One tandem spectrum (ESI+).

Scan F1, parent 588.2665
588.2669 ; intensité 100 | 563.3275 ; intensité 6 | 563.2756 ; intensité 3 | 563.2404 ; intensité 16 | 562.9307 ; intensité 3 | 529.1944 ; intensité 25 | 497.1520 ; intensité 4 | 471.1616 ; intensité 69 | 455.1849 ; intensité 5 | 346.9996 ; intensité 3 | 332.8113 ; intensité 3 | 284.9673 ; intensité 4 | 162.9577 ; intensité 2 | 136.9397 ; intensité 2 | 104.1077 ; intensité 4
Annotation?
Mass differences fit C3H9N to 529.1944. Low-mass fragments fit 104.1077 C5H14NO+. No formula scored well. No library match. tR 28 s.

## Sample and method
Species: Mus musculus
Study design: Mouse dams were fed control, Mediterranean or Western high-fat diets, with or without bisphenol A, before and during pregnancy and lactation. Offspring were weaned onto control diet and their plasma was profiled by untargeted LC-MS at 10 months. The study asks whether prenatal diet affects metabolic programming.
Treatment: maternal Western high-fat diet, no BPA
Material: plasma
Time: 10 months
Project: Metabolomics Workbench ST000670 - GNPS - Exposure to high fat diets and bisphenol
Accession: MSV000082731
